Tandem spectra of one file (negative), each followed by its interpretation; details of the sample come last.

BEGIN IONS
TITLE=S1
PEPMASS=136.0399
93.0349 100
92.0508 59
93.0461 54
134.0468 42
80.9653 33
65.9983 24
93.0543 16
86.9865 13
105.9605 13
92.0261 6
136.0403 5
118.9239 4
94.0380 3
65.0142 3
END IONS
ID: Losses from the precursor: HNCO to 93.0349, CO2 to 92.0508. Formula: undetermined. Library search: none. The spectrum may be mixed. Elutes at 12.2 min. CE 40.

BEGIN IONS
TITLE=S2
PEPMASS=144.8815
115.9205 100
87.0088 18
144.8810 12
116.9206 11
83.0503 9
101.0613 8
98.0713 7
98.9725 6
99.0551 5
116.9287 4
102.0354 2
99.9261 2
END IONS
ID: Formula: undetermined. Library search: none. The spectrum may be mixed. Elutes at 12.3 min. CE 40.

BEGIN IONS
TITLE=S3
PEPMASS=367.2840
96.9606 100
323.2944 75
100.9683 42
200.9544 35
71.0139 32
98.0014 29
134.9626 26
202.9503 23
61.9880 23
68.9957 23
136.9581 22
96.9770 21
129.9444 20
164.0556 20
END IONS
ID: Losses from the precursor: CO2 to 323.2944. Fragment formulas: 323.2944 C21H39O2-, 71.0139 C3H3O2-. Best ion formula, uncertain: C22H39O4-. Much of the strong signal is not assigned to this ion. The spectrum may be mixed. Elutes at 12.3 min. CE 40.

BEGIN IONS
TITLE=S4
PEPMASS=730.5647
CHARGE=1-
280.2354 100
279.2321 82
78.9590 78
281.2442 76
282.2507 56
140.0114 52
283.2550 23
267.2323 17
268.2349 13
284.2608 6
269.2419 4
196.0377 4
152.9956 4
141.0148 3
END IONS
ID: Best ion formula, uncertain: C41H79NO7P-. The selected precursor is its M+2 isotope peak. Estimated probability 0.81. Elutes at 12.4 min. CE 40.

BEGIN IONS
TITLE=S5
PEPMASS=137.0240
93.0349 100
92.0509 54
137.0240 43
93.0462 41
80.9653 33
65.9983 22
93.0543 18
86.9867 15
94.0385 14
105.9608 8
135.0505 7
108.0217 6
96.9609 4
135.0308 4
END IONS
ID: Losses from the precursor: CO2 to 93.0349. Ion C7H5O3-, likely [M-H]- of C7H6O3; structure open. Elutes at 12.5 min. CE 40.

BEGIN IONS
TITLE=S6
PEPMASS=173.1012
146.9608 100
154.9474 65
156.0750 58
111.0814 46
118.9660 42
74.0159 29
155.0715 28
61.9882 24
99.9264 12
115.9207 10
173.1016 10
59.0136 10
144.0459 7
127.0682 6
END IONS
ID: Losses from the precursor: NH3 to 156.0750. Formula: undetermined. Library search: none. The spectrum may be mixed. Elutes at 12.5 min. CE 40.

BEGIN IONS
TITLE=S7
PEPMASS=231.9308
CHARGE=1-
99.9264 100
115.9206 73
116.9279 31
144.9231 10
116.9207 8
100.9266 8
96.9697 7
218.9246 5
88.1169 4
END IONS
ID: Reads as inorganic or metal-containing ion. Estimated probability 0.80. Elutes at 12.7 min. CE 40.

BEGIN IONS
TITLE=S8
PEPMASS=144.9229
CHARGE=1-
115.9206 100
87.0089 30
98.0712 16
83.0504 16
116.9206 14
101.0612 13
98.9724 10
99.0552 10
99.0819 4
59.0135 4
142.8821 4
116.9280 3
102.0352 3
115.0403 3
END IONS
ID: Reads as iron adduct ion (FeC2HO4-). Estimated probability 0.87. The spectrum may be mixed. Elutes at 12.8 min. CE 40.

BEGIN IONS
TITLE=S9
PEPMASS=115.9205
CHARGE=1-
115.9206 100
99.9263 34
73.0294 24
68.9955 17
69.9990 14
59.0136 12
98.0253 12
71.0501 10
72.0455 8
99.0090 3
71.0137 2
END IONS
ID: Formula: undetermined. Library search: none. Elutes at 12.8 min. CE 40.

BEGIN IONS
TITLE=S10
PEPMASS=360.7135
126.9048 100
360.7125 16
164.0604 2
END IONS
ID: Reads as inorganic or metal-containing ion. Estimated probability 0.65. Elutes at 12.8 min. CE 40.

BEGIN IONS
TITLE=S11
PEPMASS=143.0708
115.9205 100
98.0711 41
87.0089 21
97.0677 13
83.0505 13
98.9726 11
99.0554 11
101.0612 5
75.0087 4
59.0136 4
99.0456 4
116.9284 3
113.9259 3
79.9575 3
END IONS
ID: Main product ions: 101.0612 C5H9O2-, 87.0089 C3H3O3-, 83.0505 C5H7O-, 75.0087 C2H3O3-. The ion is C7H11O3-. Much of the strong signal is not assigned to this ion. The spectrum may be mixed. Elutes at 12.9 min. CE 40.

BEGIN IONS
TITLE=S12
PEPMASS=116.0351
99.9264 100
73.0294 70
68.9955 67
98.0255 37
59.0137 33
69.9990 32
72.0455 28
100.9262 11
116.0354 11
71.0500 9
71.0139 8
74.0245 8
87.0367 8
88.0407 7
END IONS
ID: Losses from the precursor: H2O to 98.0255, HNCO to 73.0294. Fragments: 98.0255 C4H4NO2-, 73.0294 C3H5O2-. The ion is C4H6NO3-. The spectrum may be mixed. Elutes at 13.1 min. CE 40.

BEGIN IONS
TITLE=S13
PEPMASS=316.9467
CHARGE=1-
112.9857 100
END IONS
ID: Reads as inorganic or metal-containing ion. Estimated probability 0.65. Elutes at 13.1 min. CE 40.

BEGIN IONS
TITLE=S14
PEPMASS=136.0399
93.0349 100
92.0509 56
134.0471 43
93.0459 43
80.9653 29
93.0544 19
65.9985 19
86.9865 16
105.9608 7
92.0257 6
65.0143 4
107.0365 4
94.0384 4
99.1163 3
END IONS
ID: Losses from the precursor: HNCO to 93.0349, CO2 to 92.0509. Formula: undetermined. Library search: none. The spectrum may be mixed. Elutes at 13.1 min. CE 40.

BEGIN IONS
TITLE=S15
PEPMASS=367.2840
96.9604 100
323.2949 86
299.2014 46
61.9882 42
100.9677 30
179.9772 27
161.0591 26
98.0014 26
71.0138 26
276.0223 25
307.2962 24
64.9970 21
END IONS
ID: Losses from the precursor: CO2 to 323.2949. Assigned ions: 323.2949 C21H39O2-, 71.0138 C3H3O2-. Best ion formula, uncertain: C22H39O4-. Much of the strong signal is not assigned to this ion. Elutes at 13.1 min. CE 40.

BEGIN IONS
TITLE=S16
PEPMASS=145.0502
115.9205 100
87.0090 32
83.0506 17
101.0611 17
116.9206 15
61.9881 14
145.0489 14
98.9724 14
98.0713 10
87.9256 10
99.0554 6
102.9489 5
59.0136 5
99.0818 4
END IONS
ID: Fragments: 101.0611 C5H9O2-, 87.0090 C3H3O3-, 83.0506 C5H7O-. The ion is C6H9O4-. Much of the strong signal is not assigned to this ion. The spectrum may be mixed. Elutes at 13.2 min. CE 40.

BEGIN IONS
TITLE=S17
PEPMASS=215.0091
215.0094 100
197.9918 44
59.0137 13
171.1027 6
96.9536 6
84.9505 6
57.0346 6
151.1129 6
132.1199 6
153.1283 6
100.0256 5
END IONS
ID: Formula: undetermined. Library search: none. The spectrum may be mixed. Elutes at 13.2 min. CE 40.

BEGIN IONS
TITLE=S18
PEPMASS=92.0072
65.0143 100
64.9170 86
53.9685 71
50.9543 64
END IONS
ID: Reads as inorganic or metal-containing ion. Estimated probability 0.65. Elutes at 13.2 min. CE 40.

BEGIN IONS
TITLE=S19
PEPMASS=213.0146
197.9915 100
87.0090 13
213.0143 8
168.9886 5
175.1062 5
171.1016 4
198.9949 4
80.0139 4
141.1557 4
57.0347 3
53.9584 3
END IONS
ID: Ion C7H5N2O6-, likely [M-H]- of C7H6N2O6; structure open. A better scan would help confirm this. Estimated probability 0.87. The spectrum may be mixed. Elutes at 13.4 min. CE 40.
Chance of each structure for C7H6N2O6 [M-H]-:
  2-Methoxy-4,6-dinitrophenol, COc1cc([N+](=O)[O-])cc([N+](=O)[O-])c1O: 9%
  3,5-dinitroguaiacol, COc1c(O)cc([N+](=O)[O-])cc1[N+](=O)[O-]: 6%
  2-methoxy-3,4-dinitrophenol, COc1c(O)ccc([N+](=O)[O-])c1[N+](=O)[O-]: 3%
  something else: 82%

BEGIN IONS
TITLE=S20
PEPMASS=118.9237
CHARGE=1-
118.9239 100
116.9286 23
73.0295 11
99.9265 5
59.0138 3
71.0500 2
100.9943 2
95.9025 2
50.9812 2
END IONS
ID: Reads as inorganic or metal-containing ion. Estimated probability 0.80. Elutes at 13.4 min. CE 40.

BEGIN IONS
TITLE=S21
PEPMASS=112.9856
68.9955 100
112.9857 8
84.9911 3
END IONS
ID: Losses from the precursor: CO2 to 68.9955. Likely Trifluoroacetic acid, O=C(O)C(F)(F)F (C2HF3O2, [M-H]-). Likely class: Carboxylic acids and derivatives. A better scan would help confirm this. Estimated probability 0.77. Elutes at 13.5 min. CE 40.
Chance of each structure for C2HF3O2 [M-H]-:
  Trifluoroacetic acid, O=C(O)C(F)(F)F: 77%
  something else: 23%

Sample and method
Source: Caenorhabditis elegans
Method: negative mode
Fraction: 4.5-5 min
Treatment: heat shock
Sample: fractionation: fraction 4.5-5 min
Dataset: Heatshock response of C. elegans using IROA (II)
